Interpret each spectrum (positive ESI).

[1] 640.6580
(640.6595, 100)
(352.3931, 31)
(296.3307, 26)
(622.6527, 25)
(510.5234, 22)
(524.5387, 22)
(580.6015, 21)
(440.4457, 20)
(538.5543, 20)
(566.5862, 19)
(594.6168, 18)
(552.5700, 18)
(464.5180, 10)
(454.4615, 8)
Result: Mass differences fit C2H6O to 594.6168. Candidate ion formulas, none certain: C41H86NO3+, score 0.50. Under C41H86NO3+: fragments: 622.6527 C41H84NO2+, 594.6168 C39H80NO2+, 580.6015 C38H78NO2+, 566.5862 C37H76NO2+, 552.5700 C36H74NO2+, 538.5543 C35H72NO2+, 524.5387 C34H70NO2+, 510.5234 C33H68NO2+, 464.5180 C32H66N+, 454.4615 C29H60NO2+, 440.4457 C28H58NO2+, 352.3931 C24H50N+, 296.3307 C20H42N+. Elutes at 63.0 min.

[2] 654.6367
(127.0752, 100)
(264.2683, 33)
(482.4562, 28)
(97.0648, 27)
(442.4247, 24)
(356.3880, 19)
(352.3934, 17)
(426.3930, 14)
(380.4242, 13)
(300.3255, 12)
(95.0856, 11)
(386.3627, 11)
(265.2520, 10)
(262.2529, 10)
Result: A weak lead: Cer 41:0;O3, C41H83NO4, [M+H]+. Elutes at 63.1 min.
Annotated peaks: m/z 482.4562 C30H60NO3+ (C11H24O lost) | m/z 442.4247 C27H56NO3+ | m/z 426.3930 C26H52NO3+ | m/z 386.3627 C23H48NO3+ | m/z 380.4242 C26H54N+ | m/z 356.3880 C23H50NO+ | m/z 352.3934 C24H50N+ | m/z 300.3255 C19H42NO+ | m/z 265.2520 C18H33O+ | m/z 264.2683 C18H34N+ | m/z 262.2529 C18H32N+ | m/z 127.0752 C7H11O2+ | m/z 97.0648 C6H9O+ | m/z 95.0856 C7H11+

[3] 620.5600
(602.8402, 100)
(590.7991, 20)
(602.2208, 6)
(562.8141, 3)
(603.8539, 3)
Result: Ion formula C39H74NO4+; adduct and structure open. A better scan would help confirm this. Much of the strong signal is not assigned to this ion. Elutes at 63.1 min.

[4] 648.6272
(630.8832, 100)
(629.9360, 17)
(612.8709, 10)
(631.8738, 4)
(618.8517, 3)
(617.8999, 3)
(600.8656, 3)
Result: Ion formula C42H82NO3+; adduct and structure open. A better scan would help confirm this. Elutes at 63.2 min.

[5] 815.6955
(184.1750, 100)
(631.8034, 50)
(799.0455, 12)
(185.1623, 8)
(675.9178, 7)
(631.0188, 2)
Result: Ion formula probably C47H96N2O6P+. Much of the strong signal is not assigned to this ion. Elutes at 63.3 min.

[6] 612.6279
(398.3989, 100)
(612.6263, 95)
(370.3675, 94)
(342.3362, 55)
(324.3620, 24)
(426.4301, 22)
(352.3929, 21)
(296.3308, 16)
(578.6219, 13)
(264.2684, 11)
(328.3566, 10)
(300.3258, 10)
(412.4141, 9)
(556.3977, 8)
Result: Ion formula probably C39H82NO3+. Elutes at 63.3 min.
Annotated peaks: m/z 612.6263 precursor | m/z 426.4301 C27H56NO2+ (C12H26O lost) | m/z 412.4141 C26H54NO2+ | m/z 398.3989 C25H52NO2+ | m/z 370.3675 C23H48NO2+ | m/z 352.3929 C24H50N+ | m/z 342.3362 C21H44NO2+ | m/z 328.3566 C21H46NO+ | m/z 324.3620 C22H46N+ | m/z 300.3258 C19H42NO+ | m/z 296.3308 C20H42N+ | m/z 264.2684 C18H34N+

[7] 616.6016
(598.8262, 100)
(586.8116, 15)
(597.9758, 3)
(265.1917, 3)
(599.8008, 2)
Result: Ion formula C41H78NO2+; adduct and structure open. A better scan would help confirm this. Much of the strong signal is not assigned to this ion. Elutes at 63.3 min.

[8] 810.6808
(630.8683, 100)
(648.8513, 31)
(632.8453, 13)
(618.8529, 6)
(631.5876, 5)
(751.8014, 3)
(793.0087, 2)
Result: Ion formula probably C48H92NO8+. Much of the strong signal is not assigned to this ion. Elutes at 63.3 min.

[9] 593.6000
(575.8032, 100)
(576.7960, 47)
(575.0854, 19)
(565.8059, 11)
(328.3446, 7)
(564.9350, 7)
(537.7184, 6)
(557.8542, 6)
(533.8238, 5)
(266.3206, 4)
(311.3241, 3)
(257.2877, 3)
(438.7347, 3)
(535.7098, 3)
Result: Ion formula C38H77N2O2+; adduct and structure open. A better scan would help confirm this. Elutes at 63.5 min.

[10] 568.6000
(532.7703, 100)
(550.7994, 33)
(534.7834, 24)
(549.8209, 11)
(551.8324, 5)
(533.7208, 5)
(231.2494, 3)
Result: Reads as inorganic or metal-containing ion. Elutes at 63.5 min.

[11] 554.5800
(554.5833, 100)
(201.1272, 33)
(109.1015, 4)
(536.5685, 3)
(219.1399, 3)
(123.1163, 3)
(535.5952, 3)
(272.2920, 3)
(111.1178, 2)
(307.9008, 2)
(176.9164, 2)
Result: Mass differences fit H2O to 536.5685. Low-mass fragments fit 123.1163 C9H15+, 111.1178 C8H15+, 109.1015 C8H13+. Elutes at 63.5 min.

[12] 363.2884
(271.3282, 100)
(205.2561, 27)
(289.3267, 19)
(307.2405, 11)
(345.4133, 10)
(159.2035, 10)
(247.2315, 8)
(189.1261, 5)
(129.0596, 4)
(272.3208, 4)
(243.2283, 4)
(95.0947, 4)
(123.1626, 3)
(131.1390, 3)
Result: Ion formula C23H39O3+; adduct and structure open. A better scan would help confirm this. Much of the strong signal is not assigned to this ion. Elutes at 63.5 min.

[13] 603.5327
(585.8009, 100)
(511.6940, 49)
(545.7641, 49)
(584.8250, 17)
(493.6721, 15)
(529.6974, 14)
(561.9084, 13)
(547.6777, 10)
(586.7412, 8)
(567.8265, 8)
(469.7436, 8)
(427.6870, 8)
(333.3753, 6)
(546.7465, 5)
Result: Ion formula C39H71O4+; adduct and structure open. A better scan would help confirm this. Elutes at 63.6 min.

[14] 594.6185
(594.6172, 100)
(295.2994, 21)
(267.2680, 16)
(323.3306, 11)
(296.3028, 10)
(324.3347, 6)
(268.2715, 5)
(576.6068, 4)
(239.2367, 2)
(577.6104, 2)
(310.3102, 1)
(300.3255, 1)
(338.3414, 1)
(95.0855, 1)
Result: Mass differences fit H2O to 576.6068. Candidate ion formulas, none certain: C39H80NO2+, score 0.87. If right, neutral C39H79NO2, [M+H]+. Under C39H80NO2+: fragments: 576.6068 C39H78NO+, 338.3414 C22H44NO+, 323.3306 C22H43O+, 310.3102 C20H40NO+, 300.3255 C19H42NO+, 295.2994 C20H39O+, 267.2680 C18H35O+, 239.2367 C16H31O+. Elutes at 63.6 min.

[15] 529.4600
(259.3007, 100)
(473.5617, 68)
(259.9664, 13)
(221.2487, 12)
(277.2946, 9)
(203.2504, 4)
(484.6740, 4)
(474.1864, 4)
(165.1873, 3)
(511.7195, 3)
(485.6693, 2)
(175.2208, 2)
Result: Ion formula C35H61O3+; adduct and structure open. A better scan would help confirm this. Much of the strong signal is not assigned to this ion. Elutes at 63.7 min.

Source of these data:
Organism or sample type: Homo sapiens
Mass spectrometer: LTQ Orbitrap Velos
Study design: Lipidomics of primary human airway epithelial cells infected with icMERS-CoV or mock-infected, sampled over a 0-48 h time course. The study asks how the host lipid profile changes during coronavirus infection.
Time: 36 h
Material: primary human airway epithelial cells
Treatment: icMERS-CoV infection
Method: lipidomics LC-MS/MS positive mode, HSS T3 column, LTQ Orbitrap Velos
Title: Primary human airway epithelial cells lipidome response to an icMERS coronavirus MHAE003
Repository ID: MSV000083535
